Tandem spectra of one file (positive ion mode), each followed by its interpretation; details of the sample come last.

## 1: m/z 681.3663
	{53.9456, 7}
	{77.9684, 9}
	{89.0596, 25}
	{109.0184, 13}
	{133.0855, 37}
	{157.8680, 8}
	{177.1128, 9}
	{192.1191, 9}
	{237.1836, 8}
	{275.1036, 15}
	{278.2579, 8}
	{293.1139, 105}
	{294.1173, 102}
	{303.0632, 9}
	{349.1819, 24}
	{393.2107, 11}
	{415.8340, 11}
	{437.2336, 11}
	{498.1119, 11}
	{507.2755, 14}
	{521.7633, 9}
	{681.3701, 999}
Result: By mass alone: 89.0596 C4H9O2+. Commonly read as 89.0596 (polyethylene glycol unit), though other structures fit. RT 6.3 min.

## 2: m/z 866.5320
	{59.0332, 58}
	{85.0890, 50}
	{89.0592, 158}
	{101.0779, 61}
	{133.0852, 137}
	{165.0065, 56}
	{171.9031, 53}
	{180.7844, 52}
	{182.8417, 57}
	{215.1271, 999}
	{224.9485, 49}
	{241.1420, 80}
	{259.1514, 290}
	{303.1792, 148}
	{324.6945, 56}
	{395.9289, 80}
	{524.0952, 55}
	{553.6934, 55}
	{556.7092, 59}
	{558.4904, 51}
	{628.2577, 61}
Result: By mass alone: 89.0592 C4H9O2+. Commonly read as 89.0592 (polyethylene glycol unit), though other structures fit. RT 6.4 min.

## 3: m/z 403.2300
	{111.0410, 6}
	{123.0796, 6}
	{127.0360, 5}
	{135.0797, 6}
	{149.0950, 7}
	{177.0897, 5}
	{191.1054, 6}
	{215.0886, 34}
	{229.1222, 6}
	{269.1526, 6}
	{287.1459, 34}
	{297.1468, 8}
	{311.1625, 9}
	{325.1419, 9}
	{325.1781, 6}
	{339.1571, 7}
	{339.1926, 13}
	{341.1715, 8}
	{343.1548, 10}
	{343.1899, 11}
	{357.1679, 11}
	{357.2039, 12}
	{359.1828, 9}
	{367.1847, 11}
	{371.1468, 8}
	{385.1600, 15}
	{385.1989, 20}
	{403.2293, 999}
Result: By mass alone: 149.0950 C10H13O+, 135.0797 C9H11O+, 123.0796 C8H11O+. RT 6.7 min.

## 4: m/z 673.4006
	{89.0592, 131} C4H9O2+
	{133.0854, 105}
	{156.1010, 45}
	{197.1534, 44} C12H21O2+
	{201.1112, 56} C10H17O4+
	{215.1269, 999} C11H19O4+
	{215.1630, 120} C12H23O3+
Result: Tentative composition C31H61O15+. This ion alone may not settle the call. (p = 0.63). RT 6.8 min.

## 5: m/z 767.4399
	{74.9648, 22}
	{75.9771, 20}
	{82.9526, 21}
	{89.0591, 108} C4H9O2+
	{122.0246, 22}
	{133.0861, 74}
	{170.9455, 22}
	{177.1130, 21}
	{276.1114, 20}
	{346.8199, 23}
	{349.1820, 34} C14H30NaO8+
	{351.9339, 23}
	{373.1578, 22}
	{393.2085, 49} C16H34NaO9+
	{437.2312, 24}
	{514.9789, 22}
	{767.4391, 999} C35H68NaO16+ precursor
Result: Ion C35H68NaO16+, likely [M+Na]+ of C35H68O16; structure open. This ion alone may not settle the call. (p = 0.88). RT 7.2 min.

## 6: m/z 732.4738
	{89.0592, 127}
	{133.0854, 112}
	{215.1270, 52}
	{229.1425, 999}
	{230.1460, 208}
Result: By mass alone: 89.0592 C4H9O2+. RT 7.3 min.

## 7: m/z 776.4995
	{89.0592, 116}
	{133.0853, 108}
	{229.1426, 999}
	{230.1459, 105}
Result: By mass alone: 89.0592 C4H9O2+. RT 7.3 min.

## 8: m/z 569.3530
	{89.0592, 57} C4H9O2+
	{133.0854, 43}
	{229.1427, 49} C12H21O4+
	{243.1582, 999} C13H23O4+
	{244.1615, 162}
Result: Tentative composition C27H53O12+. (p = 0.66). RT 7.7 min.
Structure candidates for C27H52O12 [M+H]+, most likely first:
  COC(=O)CCCCCCCCC(=O)OCCOCCOCCOCCOCCOCCOCCOCCO (in silico): 0.10
  other: 0.90

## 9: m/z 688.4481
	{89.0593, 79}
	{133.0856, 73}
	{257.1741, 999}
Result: By mass alone: 89.0593 C4H9O2+. RT 8.3 min.

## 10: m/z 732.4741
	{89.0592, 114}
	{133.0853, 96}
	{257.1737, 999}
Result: By mass alone: 89.0592 C4H9O2+. RT 8.3 min.

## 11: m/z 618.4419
	{71.0486, 181} C4H7O+
	{81.0694, 78} C6H9+
	{87.0436, 217} C4H7O2+
	{89.0592, 920} C4H9O2+
	{97.1006, 40} C7H13+
	{104.1064, 41}
	{107.0698, 85} C4H11O3+
	{117.0908, 45} C6H13O2+
	{123.1167, 153} C9H15+
	{131.0697, 143} C6H11O3+
	{133.0855, 999}
	{155.1426, 847} C10H19O+
	{175.0961, 64} C8H15O4+
	{177.1117, 257} C8H17O4+
	{221.1375, 44} C10H21O5+
	{399.8266, 43}
Result: Ion C29H64NO12+, likely [M+NH4]+ of C29H60O12; structure open. (p = 0.80). RT 8.4 min.
Structure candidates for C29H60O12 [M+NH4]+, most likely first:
  CC(CO)OCC(C)OCC(C)OCC(C)OCC(C)OCC(C)OCC(C)OCCOCCOCCOCCO (in silico): 0.10
  other: 0.90

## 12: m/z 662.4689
	{67.0540, 43} C5H7+
	{71.0487, 185} C4H7O+
	{81.0692, 84} C6H9+
	{87.0435, 264} C4H7O2+
	{89.0592, 923} C4H9O2+
	{97.1007, 115} C7H13+
	{104.1065, 47}
	{107.0700, 79} C4H11O3+
	{117.0908, 42} C6H13O2+
	{123.1164, 88} C9H15+
	{129.1276, 90} C8H17O+
	{131.0699, 107} C6H11O3+
	{133.0853, 999}
	{155.1423, 636} C10H19O+
	{175.0963, 79} C8H15O4+
	{177.1115, 198} C8H17O4+
	{184.0721, 113} C9H12O4+•
	{630.3913, 44}
Result: Tentative composition C31H68NO13+. (p = 0.81). RT 8.4 min.
Structure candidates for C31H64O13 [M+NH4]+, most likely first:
  CCCCCCCOCCOCCOCCOCCOCCOCCOCCOCCOCCOCCOCCOCCO: 0.19
  CC(CO)OCC(C)OCC(C)OCC(C)OCC(C)OCC(C)OCC(C)OCCOCCOCCOCCOCCO (in silico): 0.07
  other: 0.74

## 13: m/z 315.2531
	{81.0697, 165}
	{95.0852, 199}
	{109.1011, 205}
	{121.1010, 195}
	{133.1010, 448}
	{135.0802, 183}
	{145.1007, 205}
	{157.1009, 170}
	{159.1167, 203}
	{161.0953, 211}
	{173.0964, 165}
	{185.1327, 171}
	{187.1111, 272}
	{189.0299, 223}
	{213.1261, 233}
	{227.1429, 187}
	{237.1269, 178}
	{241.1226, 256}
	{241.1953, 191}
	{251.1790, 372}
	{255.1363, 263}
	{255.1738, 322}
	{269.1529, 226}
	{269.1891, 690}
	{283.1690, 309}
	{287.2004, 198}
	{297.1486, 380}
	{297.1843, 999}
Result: Tentative composition C18H35O4+. RT 8.9 min.

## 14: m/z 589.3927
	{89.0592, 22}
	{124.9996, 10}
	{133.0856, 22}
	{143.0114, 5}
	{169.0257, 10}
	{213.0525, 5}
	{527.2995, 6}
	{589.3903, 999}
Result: By mass alone: 89.0592 C4H9O2+. Commonly read as 89.0592 (polyethylene glycol unit), though other structures fit. RT 8.9 min.

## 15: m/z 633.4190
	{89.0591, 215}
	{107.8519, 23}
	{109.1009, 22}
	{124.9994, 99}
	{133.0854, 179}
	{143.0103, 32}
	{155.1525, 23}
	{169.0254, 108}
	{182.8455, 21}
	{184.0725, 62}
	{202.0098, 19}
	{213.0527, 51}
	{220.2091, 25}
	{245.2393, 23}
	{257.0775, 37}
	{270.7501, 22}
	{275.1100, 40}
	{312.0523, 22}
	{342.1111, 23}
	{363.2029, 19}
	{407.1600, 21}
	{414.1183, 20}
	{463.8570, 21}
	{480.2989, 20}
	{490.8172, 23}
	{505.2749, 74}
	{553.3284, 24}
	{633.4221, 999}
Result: By mass alone: 109.1009 C8H13+, 89.0591 C4H9O2+. Commonly read as 89.0591 (polyethylene glycol unit), though other structures fit. RT 8.9 min.

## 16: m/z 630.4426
	{89.0593, 83} C4H9O2+ from *CCOCCO
	{133.0855, 62}
	{199.1687, 999} C12H23O2+ from *CCOC(=O)CCCCCCCCC
	{200.1718, 46}
	{343.1302, 65}
Result: Likely CCCCCCCCCC(=O)OCCOCCOCCOCCOCCOCCOCCOCCOCCOCCO (C30H60O12, [M+NH4]+). Class: Fatty Acyls. (p = 0.73). RT 9.1 min.
Structure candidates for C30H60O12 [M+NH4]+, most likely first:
  CCCCCCCCCC(=O)OCCOCCOCCOCCOCCOCCOCCOCCOCCOCCO: 0.73
  other: 0.27

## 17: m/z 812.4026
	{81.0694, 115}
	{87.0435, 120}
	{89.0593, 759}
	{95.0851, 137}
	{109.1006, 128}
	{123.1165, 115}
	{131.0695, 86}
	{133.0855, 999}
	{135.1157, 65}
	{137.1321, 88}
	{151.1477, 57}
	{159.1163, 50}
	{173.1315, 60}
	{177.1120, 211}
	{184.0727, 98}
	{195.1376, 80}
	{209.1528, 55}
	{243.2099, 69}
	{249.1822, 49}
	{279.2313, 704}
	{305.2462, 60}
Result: By mass alone: 173.1315 C13H17+, 159.1163 C12H15+, 151.1477 C11H19+, 137.1321 C10H17+, 131.0695 C6H11O3+, 123.1165 C9H15+, 109.1006 C8H13+, 95.0851 C7H11+, 89.0593 C4H9O2+, 87.0435 C4H7O2+, 81.0694 C6H9+. Commonly read as 89.0593 (polyethylene glycol unit), though other structures fit. RT 9.3 min.

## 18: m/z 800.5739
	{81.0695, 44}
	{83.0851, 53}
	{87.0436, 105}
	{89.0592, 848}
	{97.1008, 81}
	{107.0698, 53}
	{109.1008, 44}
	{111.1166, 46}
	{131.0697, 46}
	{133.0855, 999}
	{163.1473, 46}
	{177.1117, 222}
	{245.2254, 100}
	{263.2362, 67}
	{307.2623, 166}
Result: By mass alone: 107.0698 C4H11O3+, 97.1008 C7H13+, 89.0592 C4H9O2+, 87.0436 C4H7O2+, 83.0851 C6H11+. Commonly read as 89.0592 (polyethylene glycol unit), though other structures fit. RT 9.5 min.

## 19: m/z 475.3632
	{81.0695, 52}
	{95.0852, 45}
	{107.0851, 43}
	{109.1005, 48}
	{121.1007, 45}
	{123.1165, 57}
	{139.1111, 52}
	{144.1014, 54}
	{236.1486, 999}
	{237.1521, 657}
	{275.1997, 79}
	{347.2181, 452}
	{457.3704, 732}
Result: By mass alone: 144.1014 C7H14NO2+, 139.1111 C9H15O+, 123.1165 C9H15+, 81.0695 C6H9+. RT 9.6 min.

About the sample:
Source given for the study: environmental samples
Acquired on: LTQ Orbitrap Elite
Material: seawater or river water
Extract: PPL solid-phase extraction
Setting: pier ocean water
Method: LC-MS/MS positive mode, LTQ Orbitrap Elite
Latitude and longitude as deposited: 32.87 N, 117.26 W
Dataset: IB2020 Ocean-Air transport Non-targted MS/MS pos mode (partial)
